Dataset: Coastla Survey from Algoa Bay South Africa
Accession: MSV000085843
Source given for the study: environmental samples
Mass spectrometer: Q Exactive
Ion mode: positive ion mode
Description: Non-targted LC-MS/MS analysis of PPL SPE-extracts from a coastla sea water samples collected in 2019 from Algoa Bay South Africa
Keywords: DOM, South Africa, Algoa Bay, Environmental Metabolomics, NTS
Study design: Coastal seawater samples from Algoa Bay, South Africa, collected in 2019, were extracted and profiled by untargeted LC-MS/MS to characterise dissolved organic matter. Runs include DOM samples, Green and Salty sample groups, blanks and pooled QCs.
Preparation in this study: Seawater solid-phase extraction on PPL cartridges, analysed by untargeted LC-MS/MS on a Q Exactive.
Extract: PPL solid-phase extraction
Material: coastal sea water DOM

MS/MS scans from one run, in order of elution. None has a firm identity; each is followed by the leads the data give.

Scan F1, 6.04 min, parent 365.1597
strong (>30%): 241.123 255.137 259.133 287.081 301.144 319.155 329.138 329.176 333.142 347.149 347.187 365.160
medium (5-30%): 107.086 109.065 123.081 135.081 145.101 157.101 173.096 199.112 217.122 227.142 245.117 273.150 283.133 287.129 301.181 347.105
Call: Ion C19H25O7+, likely [M+H]+ of C19H24O7; structure open. Estimated probability 0.87.
Peak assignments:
107.086: C8H11+
109.065: C7H9O+
199.112: C14H15O+
217.122: C14H17O2+
227.142: C16H19O+
241.123: C16H17O2+
245.117: C15H17O3+
259.133: C16H19O3+
273.150: C17H21O3+
283.133: C18H19O3+
287.129: C17H19O4+
301.144: C18H21O4+
319.155: C18H23O5+
329.138: C19H21O5+
347.149: C19H23O6+
365.160: C19H25O7+ (precursor)

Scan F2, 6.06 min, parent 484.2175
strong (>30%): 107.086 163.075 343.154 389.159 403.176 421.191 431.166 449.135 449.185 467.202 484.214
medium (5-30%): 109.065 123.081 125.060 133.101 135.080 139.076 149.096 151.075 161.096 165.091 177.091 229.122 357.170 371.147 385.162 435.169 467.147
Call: Ion C23H34NO10+, likely [M+NH4]+ of C23H30O10; structure open. Estimated probability 0.84.
Peak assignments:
107.086: C8H11+
109.065: C7H9O+
125.060: C7H9O2+
139.076: C8H11O2+
151.075: C9H11O2+
163.075: C10H11O2+
165.091: C10H13O2+
177.091: C11H13O2+
229.122: C15H17O2+
343.154: C20H23O5+
357.170: C21H25O5+
389.159: C21H25O7+
403.176: C22H27O7+
484.214: C23H34NO10+ (precursor)

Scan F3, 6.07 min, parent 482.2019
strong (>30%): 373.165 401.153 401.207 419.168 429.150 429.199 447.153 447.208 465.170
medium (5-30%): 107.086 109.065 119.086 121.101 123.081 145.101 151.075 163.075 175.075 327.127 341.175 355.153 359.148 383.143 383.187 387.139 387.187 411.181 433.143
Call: Composition C23H32NO10+; not identified further. Estimated probability 0.91.
Peak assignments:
107.086: C8H11+
109.065: C7H9O+
119.086: C9H11+
151.075: C9H11O2+
163.075: C10H11O2+
175.075: C11H11O2+
341.175: C21H25O4+
355.153: C21H23O5+
359.148: C20H23O6+
373.165: C21H25O6+
429.199: C20H31NO9+•

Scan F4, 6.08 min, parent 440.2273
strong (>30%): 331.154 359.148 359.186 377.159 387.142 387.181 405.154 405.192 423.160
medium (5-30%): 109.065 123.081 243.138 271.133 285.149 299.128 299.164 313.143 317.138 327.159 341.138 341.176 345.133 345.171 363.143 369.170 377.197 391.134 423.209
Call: Ion C22H34NO8+, likely [M+NH4]+ of C22H30O8; structure open. Estimated probability 0.91.
Peak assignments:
109.065: C7H9O+
243.138: C16H19O2+
299.164: C19H23O3+
313.143: C19H21O4+
327.159: C20H23O4+
331.154: C19H23O5+
341.138: C20H21O5+
341.176: C21H25O4+
345.133: C19H21O6+
345.171: C20H25O5+
359.148: C20H23O6+
359.186: C21H27O5+
363.143: C19H23O7+
369.170: C22H25O5+
377.159: C20H25O7+
387.181: C22H27O6+

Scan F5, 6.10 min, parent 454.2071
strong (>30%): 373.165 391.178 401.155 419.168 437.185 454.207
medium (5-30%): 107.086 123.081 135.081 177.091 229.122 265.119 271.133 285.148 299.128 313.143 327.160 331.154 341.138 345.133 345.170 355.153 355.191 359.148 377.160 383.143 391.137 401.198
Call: Ion C22H32NO9+, likely [M+NH4]+ of C22H28O9; structure open. Estimated probability 0.91.
Peak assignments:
107.086: C8H11+
177.091: C11H13O2+
229.122: C15H17O2+
271.133: C17H19O3+
285.148: C18H21O3+
313.143: C19H21O4+
327.160: C20H23O4+
331.154: C19H23O5+
341.138: C20H21O5+
345.133: C19H21O6+
345.170: C20H25O5+
355.153: C21H23O5+
359.148: C20H23O6+
373.165: C21H25O6+
377.160: C20H25O7+
454.207: C22H32NO9+ (precursor)

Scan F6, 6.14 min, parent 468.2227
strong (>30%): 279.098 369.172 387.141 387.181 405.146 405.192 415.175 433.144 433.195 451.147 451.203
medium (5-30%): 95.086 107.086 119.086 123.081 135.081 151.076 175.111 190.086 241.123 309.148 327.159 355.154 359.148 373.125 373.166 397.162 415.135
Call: Composition C23H34NO9+; not identified further. Estimated probability 0.91.
Peak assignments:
95.086: C7H11+
107.086: C8H11+
119.086: C9H11+
151.076: C9H11O2+
175.111: C12H15O+
190.086: C11H12NO2+
241.123: C16H17O2+
309.148: C20H21O3+
327.159: C20H23O4+
355.154: C21H23O5+
359.148: C20H23O6+
373.166: C21H25O6+
387.181: C22H27O6+
405.192: C22H29O7+
415.175: C23H27O7+

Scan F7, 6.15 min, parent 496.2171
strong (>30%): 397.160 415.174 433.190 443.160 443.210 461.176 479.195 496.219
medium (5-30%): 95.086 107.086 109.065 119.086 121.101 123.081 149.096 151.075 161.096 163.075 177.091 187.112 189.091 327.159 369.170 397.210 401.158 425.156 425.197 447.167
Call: Composition C24H34NO10+; not identified further. Estimated probability 0.99.
Peak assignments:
95.086: C7H11+
107.086: C8H11+
109.065: C7H9O+
119.086: C9H11+
151.075: C9H11O2+
163.075: C10H11O2+
177.091: C11H13O2+
187.112: C13H15O+
189.091: C12H13O2+
327.159: C20H23O4+
369.170: C22H25O5+
397.210: C20H31NO7+•
447.167: C23H27O9+
496.219: C24H34NO10+ (precursor)

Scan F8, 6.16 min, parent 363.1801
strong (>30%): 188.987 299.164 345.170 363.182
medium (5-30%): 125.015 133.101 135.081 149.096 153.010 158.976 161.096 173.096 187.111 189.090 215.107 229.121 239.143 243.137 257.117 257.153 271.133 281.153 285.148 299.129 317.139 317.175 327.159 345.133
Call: Ion C20H27O6+, likely [M+H]+ of C20H26O6; structure open. Estimated probability 0.85.
Peak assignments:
187.111: C13H15O+
189.090: C12H13O2+
215.107: C14H15O2+
229.121: C15H17O2+
239.143: C17H19O+
243.137: C16H19O2+
257.117: C16H17O3+
257.153: C17H21O2+
271.133: C17H19O3+
281.153: C19H21O2+
285.148: C18H21O3+
299.129: C18H19O4+
299.164: C19H23O3+
317.139: C18H21O5+
317.175: C19H25O4+
327.159: C20H23O4+
345.170: C20H25O5+
363.182: C20H27O6+ (precursor)

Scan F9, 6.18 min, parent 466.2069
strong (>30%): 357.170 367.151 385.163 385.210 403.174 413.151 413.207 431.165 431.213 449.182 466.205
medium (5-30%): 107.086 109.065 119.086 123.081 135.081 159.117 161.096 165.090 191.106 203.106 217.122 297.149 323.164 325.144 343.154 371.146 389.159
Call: Ion C23H32NO9+, likely [M+NH4]+ of C23H28O9; structure open. Estimated probability 0.94.
Peak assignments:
107.086: C8H11+
109.065: C7H9O+
119.086: C9H11+
165.090: C10H13O2+
191.106: C12H15O2+
203.106: C13H15O2+
217.122: C14H17O2+
297.149: C19H21O3+
323.164: C21H23O3+
325.144: C20H21O4+
343.154: C20H23O5+
357.170: C21H25O5+
389.159: C21H25O7+
449.182: C23H29O9+
466.205: C23H32NO9+ (precursor)

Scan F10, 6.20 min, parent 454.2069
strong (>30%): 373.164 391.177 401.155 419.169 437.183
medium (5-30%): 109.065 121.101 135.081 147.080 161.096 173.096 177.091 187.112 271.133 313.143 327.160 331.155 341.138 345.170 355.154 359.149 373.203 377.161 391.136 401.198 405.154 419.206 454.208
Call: Ion C22H32NO9+, likely [M+NH4]+ of C22H28O9; structure open. Estimated probability 0.95.
Peak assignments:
109.065: C7H9O+
147.080: C10H11O+
177.091: C11H13O2+
187.112: C13H15O+
271.133: C17H19O3+
313.143: C19H21O4+
327.160: C20H23O4+
331.155: C19H23O5+
341.138: C20H21O5+
345.170: C20H25O5+
355.154: C21H23O5+
359.149: C20H23O6+
373.164: C21H25O6+
377.161: C20H25O7+
405.154: C21H25O8+
454.208: C22H32NO9+ (precursor)

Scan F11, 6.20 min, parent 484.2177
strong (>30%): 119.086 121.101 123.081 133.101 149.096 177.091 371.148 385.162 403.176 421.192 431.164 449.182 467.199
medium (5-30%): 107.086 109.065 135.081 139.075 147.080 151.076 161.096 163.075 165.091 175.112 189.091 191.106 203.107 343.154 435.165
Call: Ion C23H34NO10+, likely [M+NH4]+ of C23H30O10; structure open. Estimated probability 0.85.
Peak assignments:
107.086: C8H11+
109.065: C7H9O+
119.086: C9H11+
139.075: C8H11O2+
147.080: C10H11O+
151.076: C9H11O2+
163.075: C10H11O2+
165.091: C10H13O2+
175.112: C12H15O+
177.091: C11H13O2+
189.091: C12H13O2+
191.106: C12H15O2+
203.107: C13H15O2+
343.154: C20H23O5+
403.176: C22H27O7+
435.165: C22H27O9+

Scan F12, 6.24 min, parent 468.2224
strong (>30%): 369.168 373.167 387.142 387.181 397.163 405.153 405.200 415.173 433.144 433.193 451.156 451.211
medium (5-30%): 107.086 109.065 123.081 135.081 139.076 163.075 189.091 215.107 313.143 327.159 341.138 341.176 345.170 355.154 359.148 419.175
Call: Composition C23H34NO9+; not identified further.

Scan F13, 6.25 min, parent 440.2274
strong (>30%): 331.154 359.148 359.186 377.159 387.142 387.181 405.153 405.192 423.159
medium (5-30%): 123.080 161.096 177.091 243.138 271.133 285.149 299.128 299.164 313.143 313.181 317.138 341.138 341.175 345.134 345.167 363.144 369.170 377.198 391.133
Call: Ion C22H34NO8+, likely [M+NH4]+ of C22H30O8; structure open. Estimated probability 0.95.
Peak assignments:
177.091: C11H13O2+
243.138: C16H19O2+
299.164: C19H23O3+
313.143: C19H21O4+
313.181: C20H25O3+
331.154: C19H23O5+
341.138: C20H21O5+
341.175: C21H25O4+
345.134: C19H21O6+
359.148: C20H23O6+
359.186: C21H27O5+
363.144: C19H23O7+
369.170: C22H25O5+
377.159: C20H25O7+
387.181: C22H27O6+
405.192: C22H29O7+

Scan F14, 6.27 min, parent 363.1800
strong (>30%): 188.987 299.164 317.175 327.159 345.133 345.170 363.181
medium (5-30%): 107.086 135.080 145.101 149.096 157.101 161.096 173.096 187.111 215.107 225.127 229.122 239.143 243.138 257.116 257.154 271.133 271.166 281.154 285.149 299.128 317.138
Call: Ion C20H27O6+, likely [M+H]+ of C20H26O6; structure open. Estimated probability 0.83.
Peak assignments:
107.086: C8H11+
187.111: C13H15O+
215.107: C14H15O2+
225.127: C16H17O+
229.122: C15H17O2+
239.143: C17H19O+
243.138: C16H19O2+
257.154: C17H21O2+
271.133: C17H19O3+
281.154: C19H21O2+
285.149: C18H21O3+
299.128: C18H19O4+
299.164: C19H23O3+
317.138: C18H21O5+
317.175: C19H25O4+
327.159: C20H23O4+
345.170: C20H25O5+
363.181: C20H27O6+ (precursor)

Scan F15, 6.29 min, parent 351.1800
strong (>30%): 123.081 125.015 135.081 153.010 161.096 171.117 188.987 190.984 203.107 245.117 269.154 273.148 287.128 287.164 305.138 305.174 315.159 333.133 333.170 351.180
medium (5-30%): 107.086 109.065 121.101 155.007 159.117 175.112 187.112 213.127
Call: Ion C19H27O6+, likely [M+H]+ of C19H26O6; structure open. Estimated probability 0.90.
Peak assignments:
107.086: C8H11+
109.065: C7H9O+
171.117: C13H15+
175.112: C12H15O+
187.112: C13H15O+
203.107: C13H15O2+
213.127: C15H17O+
245.117: C15H17O3+
269.154: C18H21O2+
273.148: C17H21O3+
287.128: C17H19O4+
287.164: C18H23O3+
305.138: C17H21O5+
305.174: C18H25O4+
315.159: C19H23O4+
333.170: C19H25O5+
351.180: C19H27O6+ (precursor)

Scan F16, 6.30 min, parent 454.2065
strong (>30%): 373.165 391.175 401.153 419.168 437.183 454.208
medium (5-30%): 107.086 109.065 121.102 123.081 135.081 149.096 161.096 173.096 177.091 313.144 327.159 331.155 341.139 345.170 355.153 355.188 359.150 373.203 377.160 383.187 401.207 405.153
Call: Ion C22H32NO9+, likely [M+NH4]+ of C22H28O9; structure open. Estimated probability 0.95.
Peak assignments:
107.086: C8H11+
109.065: C7H9O+
177.091: C11H13O2+
313.144: C19H21O4+
327.159: C20H23O4+
331.155: C19H23O5+
341.139: C20H21O5+
345.170: C20H25O5+
359.150: C20H23O6+
373.165: C21H25O6+
377.160: C20H25O7+
391.175: C21H27O7+
454.208: C22H32NO9+ (precursor)

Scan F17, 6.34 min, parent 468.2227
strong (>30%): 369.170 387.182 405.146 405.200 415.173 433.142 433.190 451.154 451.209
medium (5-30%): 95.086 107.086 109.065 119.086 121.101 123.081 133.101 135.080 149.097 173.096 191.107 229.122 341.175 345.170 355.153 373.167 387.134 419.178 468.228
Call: Composition C23H34NO9+; not identified further. Estimated probability 1.00.
Peak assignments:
95.086: C7H11+
107.086: C8H11+
109.065: C7H9O+
119.086: C9H11+
191.107: C12H15O2+
229.122: C15H17O2+
341.175: C21H25O4+
345.170: C20H25O5+
355.153: C21H23O5+
369.170: C22H25O5+
405.200: C18H31NO9+•
468.228: C23H34NO9+ (precursor)

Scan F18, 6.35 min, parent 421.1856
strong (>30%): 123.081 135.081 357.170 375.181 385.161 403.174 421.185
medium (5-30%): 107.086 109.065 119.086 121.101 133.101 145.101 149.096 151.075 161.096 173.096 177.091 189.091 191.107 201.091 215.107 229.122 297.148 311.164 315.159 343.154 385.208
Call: Ion C22H29O8+, likely [M+H]+ of C22H28O8; structure open. Estimated probability 0.88.
Peak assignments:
107.086: C8H11+
109.065: C7H9O+
119.086: C9H11+
151.075: C9H11O2+
177.091: C11H13O2+
189.091: C12H13O2+
191.107: C12H15O2+
201.091: C13H13O2+
215.107: C14H15O2+
229.122: C15H17O2+
297.148: C19H21O3+
311.164: C20H23O3+
315.159: C19H23O4+
343.154: C20H23O5+
357.170: C21H25O5+
375.181: C21H27O6+
421.185: C22H29O8+ (precursor)

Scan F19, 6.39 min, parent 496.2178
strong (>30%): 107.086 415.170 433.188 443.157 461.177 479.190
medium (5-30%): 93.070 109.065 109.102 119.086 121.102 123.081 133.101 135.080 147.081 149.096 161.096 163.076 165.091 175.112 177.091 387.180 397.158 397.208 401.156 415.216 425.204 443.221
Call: Composition C24H34NO10+; not identified further. Estimated probability 0.99.
Peak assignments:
93.070: C7H9+
107.086: C8H11+
109.065: C7H9O+
109.102: C8H13+
119.086: C9H11+
147.081: C10H11O+
163.076: C10H11O2+
165.091: C10H13O2+
175.112: C12H15O+
177.091: C11H13O2+
387.180: C22H27O6+
425.204: C21H31NO8+•
